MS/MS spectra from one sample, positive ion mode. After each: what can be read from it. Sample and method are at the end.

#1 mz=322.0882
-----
Masse 84.960, Int. 21.0
Masse 159.005, Int. 23.9 (C7H4NaO3+)
Masse 169.047, Int. 6.4 (C6H10NaO4+)
Masse 176.032, Int. 100.0 (C7H7NNaO3+)
Masse 271.096, Int. 7.8
Masse 289.107, Int. 4.8
Masse 299.091, Int. 35.4
Masse 305.063, Int. 52.1 (C13H14NaO7+ (NH3 lost))
Masse 317.102, Int. 12.7
Masse 322.090, Int. 42.5 (precursor)
-----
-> C13H17NNaO7+; most likely C13H17NO7 as [M+Na]+. No structure assigned. Class: Organooxygen compounds. Another ion of the same compound would help confirm this. Confidence 0.87. RT 92 s.

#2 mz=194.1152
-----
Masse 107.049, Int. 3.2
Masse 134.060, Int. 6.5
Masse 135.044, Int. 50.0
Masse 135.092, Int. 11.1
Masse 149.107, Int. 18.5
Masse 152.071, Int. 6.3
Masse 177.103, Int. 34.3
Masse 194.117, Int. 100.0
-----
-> By mass alone: 149.107 C9H13N2+, 135.092 C8H11N2+. RT 94 s.

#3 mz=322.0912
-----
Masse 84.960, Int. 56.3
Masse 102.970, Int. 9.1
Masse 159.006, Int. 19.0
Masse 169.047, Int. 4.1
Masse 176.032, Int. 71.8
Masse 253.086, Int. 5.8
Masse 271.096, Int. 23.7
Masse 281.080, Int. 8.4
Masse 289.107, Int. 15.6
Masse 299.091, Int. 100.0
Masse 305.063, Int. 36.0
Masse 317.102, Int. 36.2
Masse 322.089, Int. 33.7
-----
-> Ion formula probably C13H17NNaO7+. Another ion of the same compound would help confirm this. Some main peaks are unassigned, so the spectrum may be mixed. RT 95 s.

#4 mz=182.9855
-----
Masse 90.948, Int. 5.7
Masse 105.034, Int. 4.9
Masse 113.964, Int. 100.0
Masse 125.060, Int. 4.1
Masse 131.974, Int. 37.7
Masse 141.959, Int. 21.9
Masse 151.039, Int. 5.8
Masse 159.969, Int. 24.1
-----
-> Likely inorganic or metal-containing ion. A better scan would help confirm this. Confidence 0.78. RT 97 s.

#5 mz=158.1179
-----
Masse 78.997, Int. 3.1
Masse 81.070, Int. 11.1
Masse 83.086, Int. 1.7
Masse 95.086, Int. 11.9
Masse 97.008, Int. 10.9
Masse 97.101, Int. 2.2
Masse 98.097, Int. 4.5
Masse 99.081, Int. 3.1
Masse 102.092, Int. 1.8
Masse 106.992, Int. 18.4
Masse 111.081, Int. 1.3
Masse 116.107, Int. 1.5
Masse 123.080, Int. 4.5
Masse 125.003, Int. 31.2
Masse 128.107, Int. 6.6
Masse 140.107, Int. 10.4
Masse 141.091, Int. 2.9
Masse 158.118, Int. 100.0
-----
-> The ion is C8H16NO2+. RT 100 s.

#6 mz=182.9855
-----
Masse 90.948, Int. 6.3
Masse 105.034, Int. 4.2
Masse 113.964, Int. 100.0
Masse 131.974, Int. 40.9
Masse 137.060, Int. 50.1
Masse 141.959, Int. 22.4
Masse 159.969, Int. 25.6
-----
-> Likely inorganic or metal-containing ion. A better scan would help confirm this. Confidence 0.78. RT 102 s.

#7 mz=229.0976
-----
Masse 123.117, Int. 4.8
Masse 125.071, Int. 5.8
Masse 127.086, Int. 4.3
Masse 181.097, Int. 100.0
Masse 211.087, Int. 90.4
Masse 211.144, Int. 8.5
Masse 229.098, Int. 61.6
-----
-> C13H13N2O2+; most likely C13H12N2O2 as [M+H]+. No structure assigned. RT 109 s.

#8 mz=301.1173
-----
Masse 211.087, Int. 19.5 (C13H11N2O+ (C3H6O3 lost))
Masse 239.081, Int. 18.7 (C14H11N2O2+ (C2H6O2 lost))
Masse 247.087, Int. 5.2 (C16H11N2O+ (3 H2O lost))
Masse 283.108, Int. 100.0 (C16H15N2O3+ (H2O lost))
Masse 301.117, Int. 26.7 (precursor)
-----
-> [M+H]+ of C16H16N2O4; best candidate, uncertain: 3,4,5-trihydroxy-1-(9H-pyrido[3,4-b]indol-1-yl)pentan-1-one, O=C(CC(O)C(O)CO)c1nccc2c1[nH]c1ccccc12. Class: Harmala alkaloids. Confidence 0.64. RT 113 s.
Possible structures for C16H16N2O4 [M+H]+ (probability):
3,4,5-trihydroxy-1-(9H-pyrido[3,4-b]indol-1-yl)pentan-1-one, O=C(CC(O)C(O)CO)c1nccc2c1[nH]c1ccccc12: 0.64
3,4,5-trihydroxy-2-(9H-pyrido[3,4-b]indol-1-yl)pentanal, O=CC(c1nccc2c1[nH]c1ccccc12)C(O)C(O)CO: 0.03
something else: 0.33

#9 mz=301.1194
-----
Masse 85.028, Int. 10.2 (C4H5O2+)
Masse 97.029, Int. 14.4 (C5H5O2+)
Masse 115.039, Int. 26.0 (C5H7O3+)
Masse 127.050, Int. 50.7 (C5H7N2O2+)
Masse 175.061, Int. 10.8
Masse 211.087, Int. 35.3 (C13H11N2O+ (C3H6O3 lost))
Masse 235.086, Int. 4.4 (C15H11N2O+ (CH6O3 lost))
Masse 239.082, Int. 15.0 (C14H11N2O2+ (C2H6O2 lost))
Masse 241.097, Int. 5.5 (C14H13N2O2+ (C2H4O2 lost))
Masse 247.088, Int. 8.5 (C16H11N2O+ (3 H2O lost))
Masse 265.097, Int. 6.0 (C16H13N2O2+ (2 H2O lost))
Masse 283.108, Int. 100.0 (C16H15N2O3+ (H2O lost))
Masse 301.118, Int. 66.9 (precursor)
-----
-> [M+H]+ of C16H16N2O4; best candidate, uncertain: 3,4,5-trihydroxy-1-(9H-pyrido[3,4-b]indol-1-yl)pentan-1-one, O=C(CC(O)C(O)CO)c1nccc2c1[nH]c1ccccc12. Class: Harmala alkaloids. Confidence 0.58. RT 116 s.
Possible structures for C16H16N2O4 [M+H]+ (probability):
3,4,5-trihydroxy-1-(9H-pyrido[3,4-b]indol-1-yl)pentan-1-one, O=C(CC(O)C(O)CO)c1nccc2c1[nH]c1ccccc12: 0.58
3,4,5-trihydroxy-2-(9H-pyrido[3,4-b]indol-1-yl)pentanal, O=CC(c1nccc2c1[nH]c1ccccc12)C(O)C(O)CO: 0.03
something else: 0.39

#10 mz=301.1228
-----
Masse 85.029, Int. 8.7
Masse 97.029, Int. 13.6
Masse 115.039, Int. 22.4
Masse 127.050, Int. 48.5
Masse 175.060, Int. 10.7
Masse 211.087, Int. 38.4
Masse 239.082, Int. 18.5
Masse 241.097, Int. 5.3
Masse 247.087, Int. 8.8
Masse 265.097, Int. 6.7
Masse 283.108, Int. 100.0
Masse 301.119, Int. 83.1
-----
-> By mass alone: 127.050 C5H7N2O2+, 115.039 C5H7O3+, 85.029 C4H5O2+. RT 116 s.

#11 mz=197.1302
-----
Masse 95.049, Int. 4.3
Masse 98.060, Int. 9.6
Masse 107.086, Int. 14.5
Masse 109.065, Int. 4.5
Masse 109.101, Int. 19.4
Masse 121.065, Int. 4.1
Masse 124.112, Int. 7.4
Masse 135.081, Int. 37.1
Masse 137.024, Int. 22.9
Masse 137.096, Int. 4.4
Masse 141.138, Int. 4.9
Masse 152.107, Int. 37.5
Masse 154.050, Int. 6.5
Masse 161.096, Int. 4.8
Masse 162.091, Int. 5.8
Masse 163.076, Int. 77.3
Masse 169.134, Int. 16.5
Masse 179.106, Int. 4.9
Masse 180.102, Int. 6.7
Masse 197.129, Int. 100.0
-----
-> By mass alone: 124.112 C8H14N+, 109.101 C8H13+, 107.086 C8H11+. RT 117 s.

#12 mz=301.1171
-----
Masse 211.087, Int. 11.1 (C13H11N2O+ (C3H6O3 lost))
Masse 239.081, Int. 12.8 (C14H11N2O2+ (C2H6O2 lost))
Masse 247.088, Int. 7.5 (C16H11N2O+ (3 H2O lost))
Masse 256.117, Int. 31.5
Masse 283.107, Int. 100.0 (C16H15N2O3+ (H2O lost))
Masse 284.111, Int. 7.8
Masse 301.115, Int. 9.7 (precursor)
-----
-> [M+H]+ of C16H16N2O4; best candidate, uncertain: 3,4,5-trihydroxy-1-(9H-pyrido[3,4-b]indol-1-yl)pentan-1-one, O=C(CC(O)C(O)CO)c1nccc2c1[nH]c1ccccc12. Class: Harmala alkaloids. Confidence 0.61. RT 122 s.
Possible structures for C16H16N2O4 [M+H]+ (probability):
3,4,5-trihydroxy-1-(9H-pyrido[3,4-b]indol-1-yl)pentan-1-one, O=C(CC(O)C(O)CO)c1nccc2c1[nH]c1ccccc12: 0.61
3,4,5-trihydroxy-2-(9H-pyrido[3,4-b]indol-1-yl)pentanal, O=CC(c1nccc2c1[nH]c1ccccc12)C(O)C(O)CO: 0.03
something else: 0.36

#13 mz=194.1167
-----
Masse 87.044, Int. 24.9 (C4H7O2+)
Masse 107.049, Int. 3.2 (C7H7O+ (C4H9NO lost))
Masse 135.044, Int. 40.4 (C8H7O2+ (C3H9N lost))
Masse 152.071, Int. 1.6 (C8H10NO2+ (C3H6 lost))
Masse 153.055, Int. 2.3
Masse 170.974, Int. 1.7
Masse 176.079, Int. 2.0
Masse 194.118, Int. 100.0 (precursor)
-----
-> Ion formula probably C11H16NO2+. A better scan would help confirm this. Confidence 0.86. RT 132 s.

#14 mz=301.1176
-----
Masse 211.087, Int. 20.2 (C13H11N2O+ (C3H6O3 lost))
Masse 239.081, Int. 11.3 (C14H11N2O2+ (C2H6O2 lost))
Masse 247.087, Int. 5.9 (C16H11N2O+ (3 H2O lost))
Masse 265.098, Int. 6.1 (C16H13N2O2+ (2 H2O lost))
Masse 283.108, Int. 100.0 (C16H15N2O3+ (H2O lost))
Masse 301.117, Int. 30.7 (precursor)
-----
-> [M+H]+ of C16H16N2O4; best candidate, uncertain: 3,4,5-trihydroxy-1-(9H-pyrido[3,4-b]indol-1-yl)pentan-1-one, O=C(CC(O)C(O)CO)c1nccc2c1[nH]c1ccccc12. Class: Harmala alkaloids. Confidence 0.64. RT 132 s.
Possible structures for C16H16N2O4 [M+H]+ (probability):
3,4,5-trihydroxy-1-(9H-pyrido[3,4-b]indol-1-yl)pentan-1-one, O=C(CC(O)C(O)CO)c1nccc2c1[nH]c1ccccc12: 0.64
3,4,5-trihydroxy-2-(9H-pyrido[3,4-b]indol-1-yl)pentanal, O=CC(c1nccc2c1[nH]c1ccccc12)C(O)C(O)CO: 0.03
something else: 0.33

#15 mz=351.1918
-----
Masse 90.977, Int. 8.2
Masse 185.060, Int. 59.3 (C12H9O2+)
Masse 203.070, Int. 100.0 (C12H11O3+)
Masse 227.071, Int. 28.1
Masse 229.086, Int. 8.3
Masse 244.097, Int. 75.9
Masse 247.097, Int. 74.2 (C14H15O4+)
Masse 284.005, Int. 7.1
Masse 306.133, Int. 55.9 (C16H20NO5+ (C2H7N lost))
-----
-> Ion formula probably C18H27N2O5+. Confidence 0.51. RT 135 s.

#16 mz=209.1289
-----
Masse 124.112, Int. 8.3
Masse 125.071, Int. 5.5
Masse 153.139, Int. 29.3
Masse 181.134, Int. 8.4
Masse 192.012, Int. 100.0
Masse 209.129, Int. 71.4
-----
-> The ion is C11H17N2O2+. A better scan would help confirm this. RT 138 s.

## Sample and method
Organism: Amycolatopsis
MS platform: Q-Exactive
Preparation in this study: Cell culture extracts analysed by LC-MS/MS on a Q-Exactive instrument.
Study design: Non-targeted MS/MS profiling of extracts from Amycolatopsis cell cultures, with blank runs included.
Method: Q-Exactive LC-MS/MS
Material: cell culture extract
Data set: Amycolatopsis Extracts
